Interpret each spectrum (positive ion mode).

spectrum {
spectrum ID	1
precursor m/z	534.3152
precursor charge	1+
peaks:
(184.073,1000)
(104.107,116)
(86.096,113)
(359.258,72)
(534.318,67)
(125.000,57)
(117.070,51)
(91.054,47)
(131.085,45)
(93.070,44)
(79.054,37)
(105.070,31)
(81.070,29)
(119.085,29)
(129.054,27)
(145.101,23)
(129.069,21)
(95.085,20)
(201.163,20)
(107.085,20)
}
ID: A weak lead: PC 18:2, C26H48NO8P, [M+H]+. This scan alone may not settle the call. (p = 0.70). Retention 4.1 min.
Fragment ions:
- m/z 534.318 C26H49NO8P+ (precursor)
- m/z 359.258 C23H35O3+
- m/z 131.085 C10H11+
- m/z 125.000 C2H6O4P+
- m/z 117.070 C9H9+
- m/z 104.107 C5H14NO+
- m/z 93.070 C7H9+
- m/z 91.054 C7H7+
- m/z 86.096 C5H12N+

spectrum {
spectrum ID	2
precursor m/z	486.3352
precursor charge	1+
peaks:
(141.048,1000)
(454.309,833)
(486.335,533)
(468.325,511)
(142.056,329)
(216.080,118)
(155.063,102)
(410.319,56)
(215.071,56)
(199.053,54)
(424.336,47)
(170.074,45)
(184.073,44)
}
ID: Precursor loses H2O to 468.325, CH4O to 454.309. Retention 4.3 min.

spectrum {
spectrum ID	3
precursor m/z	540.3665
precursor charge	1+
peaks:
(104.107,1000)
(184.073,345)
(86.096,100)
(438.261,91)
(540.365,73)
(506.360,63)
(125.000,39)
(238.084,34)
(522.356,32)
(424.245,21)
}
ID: Likely formula C26H54NO8P ([M+H]+, ion C26H55NO8P+). Class: Glycerophospholipids. (p = 0.92). Retention 4.3 min.
Fragment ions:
- m/z 540.365 C26H55NO8P+ (precursor)
- m/z 438.261 C20H41NO7P+
- m/z 104.107 C5H14NO+
- m/z 86.096 C5H12N+

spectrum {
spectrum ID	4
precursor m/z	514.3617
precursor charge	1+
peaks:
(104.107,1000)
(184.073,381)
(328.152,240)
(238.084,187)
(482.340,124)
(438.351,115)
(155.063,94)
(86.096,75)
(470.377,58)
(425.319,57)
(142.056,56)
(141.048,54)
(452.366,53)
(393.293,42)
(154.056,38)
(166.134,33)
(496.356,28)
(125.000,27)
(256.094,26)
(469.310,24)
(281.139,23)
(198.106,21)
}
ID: Small ions: 104.107 C5H14NO+, 86.096 C5H12N+. Retention 4.4 min.

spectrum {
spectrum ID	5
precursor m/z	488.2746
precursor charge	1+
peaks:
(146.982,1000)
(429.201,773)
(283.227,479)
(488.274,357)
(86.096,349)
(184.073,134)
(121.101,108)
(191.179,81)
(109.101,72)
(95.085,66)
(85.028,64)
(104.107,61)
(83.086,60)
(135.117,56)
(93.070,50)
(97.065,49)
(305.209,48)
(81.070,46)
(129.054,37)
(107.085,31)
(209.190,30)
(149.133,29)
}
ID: Probably LPC 14:1, C22H44NO7P, as [M+Na]+. (p = 0.75). Retention 4.1 min.
Fragment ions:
- m/z 488.274 C22H44NNaO7P+ (precursor)
- m/z 429.201 C19H35NaO7P+ (loss of C3H9N)
- m/z 283.227 C17H31O3+
- m/z 191.179 C14H23+
- m/z 146.982 C2H5NaO4P+
- m/z 135.117 C10H15+
- m/z 121.101 C9H13+
- m/z 109.101 C8H13+
- m/z 104.107 C5H14NO+
- m/z 97.065 C6H9O+
- m/z 95.085 C7H11+
- m/z 93.070 C7H9+
- m/z 86.096 C5H12N+
- m/z 85.028 C4H5O2+
- m/z 83.086 C6H11+
- m/z 81.070 C6H9+

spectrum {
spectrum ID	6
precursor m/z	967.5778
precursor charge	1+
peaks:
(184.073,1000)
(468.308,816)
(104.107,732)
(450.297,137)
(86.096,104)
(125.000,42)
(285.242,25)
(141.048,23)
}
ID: Small ions: 104.107 C5H14NO+, 86.096 C5H12N+. Retention 4.4 min.

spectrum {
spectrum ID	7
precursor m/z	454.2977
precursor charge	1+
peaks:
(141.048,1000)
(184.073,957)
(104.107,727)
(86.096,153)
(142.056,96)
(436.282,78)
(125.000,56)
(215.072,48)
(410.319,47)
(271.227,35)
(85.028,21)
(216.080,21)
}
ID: Small ions: 104.107 C5H14NO+, 86.096 C5H12N+. Retention 4.2 min.

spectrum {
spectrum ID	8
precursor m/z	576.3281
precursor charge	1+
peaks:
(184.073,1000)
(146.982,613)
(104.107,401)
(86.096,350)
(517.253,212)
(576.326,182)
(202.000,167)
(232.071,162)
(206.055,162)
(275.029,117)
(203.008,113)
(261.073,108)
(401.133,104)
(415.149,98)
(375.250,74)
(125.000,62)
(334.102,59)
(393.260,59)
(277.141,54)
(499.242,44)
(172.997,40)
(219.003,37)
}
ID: Tentative composition C26H52NNaO9P+. This ion alone may not settle the call. (p = 0.64). Retention 4.2 min.
Fragment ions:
- m/z 576.326 C26H52NNaO9P+ (precursor)
- m/z 517.253 C23H43NaO9P+ (loss of C3H9N)
- m/z 393.260 C21H38NaO5+
- m/z 334.102 C11H22NNaO7P+
- m/z 275.029 C8H13NaO7P+
- m/z 232.071 C7H16NNaO4P+
- m/z 206.055 C5H14NNaO4P+
- m/z 203.008 C5H9NaO5P+
- m/z 172.997 C4H7NaO4P+
- m/z 146.982 C2H5NaO4P+
- m/z 104.107 C5H14NO+
- m/z 86.096 C5H12N+

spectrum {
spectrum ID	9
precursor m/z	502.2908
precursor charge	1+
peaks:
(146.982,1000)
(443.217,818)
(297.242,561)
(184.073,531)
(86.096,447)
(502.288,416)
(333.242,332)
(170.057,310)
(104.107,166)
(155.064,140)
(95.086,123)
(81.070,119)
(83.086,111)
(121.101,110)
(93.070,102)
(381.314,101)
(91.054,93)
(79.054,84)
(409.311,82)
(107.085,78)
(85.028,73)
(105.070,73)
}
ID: A weak lead: LPC 15:1, C23H46NO7P, [M+Na]+. (p = 0.87). Retention 4.3 min.
Fragment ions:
- m/z 502.288 C23H46NNaO7P+ (precursor)
- m/z 443.217 C20H37NaO7P+ (loss of C3H9N)
- m/z 381.314 C20H46O4P+
- m/z 333.242 C21H33O3+
- m/z 297.242 C18H33O3+
- m/z 146.982 C2H5NaO4P+
- m/z 121.101 C9H13+
- m/z 107.085 C8H11+
- m/z 105.070 C8H9+
- m/z 104.107 C5H14NO+
- m/z 95.086 C7H11+
- m/z 93.070 C7H9+
- m/z 91.054 C7H7+
- m/z 86.096 C5H12N+
- m/z 85.028 C4H5O2+
- m/z 83.086 C6H11+
- m/z 81.070 C6H9+
- m/z 79.054 C6H7+

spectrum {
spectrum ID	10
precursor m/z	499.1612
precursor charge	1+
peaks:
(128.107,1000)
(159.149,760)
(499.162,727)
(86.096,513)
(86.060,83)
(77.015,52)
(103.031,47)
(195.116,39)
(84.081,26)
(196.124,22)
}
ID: Small ions: 86.096 C5H12N+, 86.060 C4H8NO+. Retention 4.5 min.

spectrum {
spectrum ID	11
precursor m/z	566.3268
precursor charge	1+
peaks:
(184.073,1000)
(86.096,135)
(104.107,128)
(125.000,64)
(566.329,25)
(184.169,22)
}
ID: A weak lead: PC 22:5, C30H50NO8P, [M+H-H2O]+. (p = 0.51). Retention 4.1 min.
Fragment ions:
- m/z 566.329 C30H49NO7P+ (precursor)
- m/z 125.000 C2H6O4P+
- m/z 104.107 C5H14NO+
- m/z 86.096 C5H12N+

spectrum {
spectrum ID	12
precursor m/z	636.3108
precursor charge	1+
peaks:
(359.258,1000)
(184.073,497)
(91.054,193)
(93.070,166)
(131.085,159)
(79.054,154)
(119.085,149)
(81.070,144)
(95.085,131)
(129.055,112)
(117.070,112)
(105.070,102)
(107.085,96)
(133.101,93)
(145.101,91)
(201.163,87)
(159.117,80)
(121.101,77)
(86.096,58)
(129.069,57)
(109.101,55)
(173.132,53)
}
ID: Small ions: 173.132 C13H17+, 159.117 C12H15+, 145.101 C11H13+, 133.101 C10H13+, 131.085 C10H11+, 129.069 C10H9+, 121.101 C9H13+, 119.085 C9H11+, 117.070 C9H9+, 109.101 C8H13+, 107.085 C8H11+, 105.070 C8H9+, 95.085 C7H11+, 93.070 C7H9+, 91.054 C7H7+, 86.096 C5H12N+, 81.070 C6H9+, 79.054 C6H7+. Retention 4.3 min.

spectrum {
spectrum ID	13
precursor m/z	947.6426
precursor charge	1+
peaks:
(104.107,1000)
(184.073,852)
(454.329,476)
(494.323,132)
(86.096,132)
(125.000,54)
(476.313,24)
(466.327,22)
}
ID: Small ions: 104.107 C5H14NO+, 86.096 C5H12N+. Retention 4.5 min.

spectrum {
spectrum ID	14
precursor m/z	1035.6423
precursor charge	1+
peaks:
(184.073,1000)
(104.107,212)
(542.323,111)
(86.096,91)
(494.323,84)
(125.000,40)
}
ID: A weak lead: LPC 18:3, C26H48NO7P, [2M+H]+. This ion alone may not settle the call. (p = 0.64). Retention 4.5 min.
Fragment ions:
- m/z 125.000 C2H6O4P+
- m/z 104.107 C5H14NO+
- m/z 86.096 C5H12N+

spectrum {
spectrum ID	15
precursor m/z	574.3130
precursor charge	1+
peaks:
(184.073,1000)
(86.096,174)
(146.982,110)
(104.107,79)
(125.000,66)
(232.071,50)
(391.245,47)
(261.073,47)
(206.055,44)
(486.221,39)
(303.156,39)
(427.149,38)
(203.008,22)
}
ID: Likely formula C28H48NO9P ([M+H]+, ion C28H49NO9P+). Class: Glycerophospholipids. (p = 0.84). Retention 4.1 min.
Fragment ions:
- m/z 261.073 C7H18O8P+
- m/z 125.000 C2H6O4P+
- m/z 104.107 C5H14NO+
- m/z 86.096 C5H12N+

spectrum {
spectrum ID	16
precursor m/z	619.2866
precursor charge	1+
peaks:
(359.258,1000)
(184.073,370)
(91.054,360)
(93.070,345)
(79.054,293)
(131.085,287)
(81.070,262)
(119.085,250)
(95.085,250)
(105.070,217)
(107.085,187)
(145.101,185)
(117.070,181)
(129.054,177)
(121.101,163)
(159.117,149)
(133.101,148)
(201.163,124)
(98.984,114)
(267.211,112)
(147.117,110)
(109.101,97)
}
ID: Small ions: 159.117 C12H15+, 147.117 C11H15+, 145.101 C11H13+, 133.101 C10H13+, 131.085 C10H11+, 121.101 C9H13+, 119.085 C9H11+, 117.070 C9H9+, 109.101 C8H13+, 107.085 C8H11+, 105.070 C8H9+, 95.085 C7H11+, 93.070 C7H9+, 91.054 C7H7+, 81.070 C6H9+, 79.054 C6H7+. Ranked ion formulas (unconfirmed): C29H48O12P+ 0.21; C34H44NaO9+ 0.13. Retention 4.3 min.

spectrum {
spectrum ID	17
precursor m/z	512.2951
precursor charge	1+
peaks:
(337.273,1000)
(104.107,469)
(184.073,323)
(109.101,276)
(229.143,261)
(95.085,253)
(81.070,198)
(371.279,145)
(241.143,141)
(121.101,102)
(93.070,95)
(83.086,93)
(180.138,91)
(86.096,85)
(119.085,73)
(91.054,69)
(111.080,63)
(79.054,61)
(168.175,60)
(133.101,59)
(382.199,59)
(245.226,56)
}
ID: Tentative composition C23H47NO9P+. This ion alone may not settle the call. (p = 0.61). Retention 4.2 min.
Fragment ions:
- m/z 382.199 C16H33NO7P+
- m/z 371.279 C21H39O5+
- m/z 337.273 C21H37O3+
- m/z 245.226 C18H29+
- m/z 241.143 C13H21O4+
- m/z 229.143 C12H21O4+
- m/z 180.138 C11H18NO+
- m/z 168.175 C11H22N+
- m/z 133.101 C10H13+
- m/z 121.101 C9H13+
- m/z 119.085 C9H11+
- m/z 111.080 C7H11O+
- m/z 109.101 C8H13+
- m/z 104.107 C5H14NO+
- m/z 95.085 C7H11+
- m/z 93.070 C7H9+
- m/z 91.054 C7H7+
- m/z 86.096 C5H12N+
- m/z 83.086 C6H11+
- m/z 81.070 C6H9+
- m/z 79.054 C6H7+

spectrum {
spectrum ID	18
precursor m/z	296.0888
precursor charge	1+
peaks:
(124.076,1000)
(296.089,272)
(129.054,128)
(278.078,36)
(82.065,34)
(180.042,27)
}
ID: Ranked ion formulas (unconfirmed): C10H19NO7P+ 0.65; C15H15NNaO4+ 0.22; C12H14N3O6+ 0.08. The first would be C10H18NO7P as [M+H]+. Assuming C10H19NO7P+: assigned ions: 129.054 C6H9O3+, 124.076 C7H10NO+. Retention 4.2 min.

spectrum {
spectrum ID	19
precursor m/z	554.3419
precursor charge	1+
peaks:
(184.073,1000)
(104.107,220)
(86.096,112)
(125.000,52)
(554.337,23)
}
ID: A weak lead: PC 18:0;O, C26H52NO9P, [M+H]+. (p = 0.92). Retention 4.4 min.
Fragment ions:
- m/z 125.000 C2H6O4P+
- m/z 104.107 C5H14NO+
- m/z 86.096 C5H12N+

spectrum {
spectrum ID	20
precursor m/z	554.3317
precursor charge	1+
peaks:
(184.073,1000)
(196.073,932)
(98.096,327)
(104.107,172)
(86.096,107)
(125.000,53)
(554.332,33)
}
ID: Ranked ion formulas (unconfirmed): C29H48NO9+ 0.82; C27H49NNaO9+ 0.17. The first would be C29H47NO9 as [M+H]+. Assuming C29H48NO9+: fragment formulas: 104.107 C5H14NO+, 98.096 C6H12N+, 86.096 C5H12N+. Retention 4.5 min.

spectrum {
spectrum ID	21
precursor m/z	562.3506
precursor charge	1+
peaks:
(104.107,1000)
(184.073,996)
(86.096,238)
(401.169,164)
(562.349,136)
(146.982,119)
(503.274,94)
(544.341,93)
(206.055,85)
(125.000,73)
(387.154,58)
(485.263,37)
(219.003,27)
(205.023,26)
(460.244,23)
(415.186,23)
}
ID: Probably PC 20:2, C28H52NO8P, as [M+H]+. (p = 0.80). Retention 4.3 min.
Fragment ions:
- m/z 562.349 C28H53NO8P+ (precursor)
- m/z 544.341 C28H51NO7P+ (loss of H2O)
- m/z 503.274 C25H44O8P+ (loss of C3H9N)
- m/z 125.000 C2H6O4P+
- m/z 104.107 C5H14NO+
- m/z 86.096 C5H12N+

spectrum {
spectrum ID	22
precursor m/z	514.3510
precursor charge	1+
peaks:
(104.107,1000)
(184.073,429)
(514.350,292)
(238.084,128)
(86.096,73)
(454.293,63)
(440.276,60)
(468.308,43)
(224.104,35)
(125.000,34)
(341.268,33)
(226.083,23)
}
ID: Small ions: 104.107 C5H14NO+, 86.096 C5H12N+. Ranked ion formulas (unconfirmed): C31H48NO5+ 0.38. Retention 4.1 min.

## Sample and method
Species: Tunicata
Acquired on: 6545 Q-TOF LC/MS
Preparation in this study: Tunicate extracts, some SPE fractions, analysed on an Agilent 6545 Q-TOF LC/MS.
Method: Agilent 6545 Q-TOF LC/MS
Material: tunicate
Dataset: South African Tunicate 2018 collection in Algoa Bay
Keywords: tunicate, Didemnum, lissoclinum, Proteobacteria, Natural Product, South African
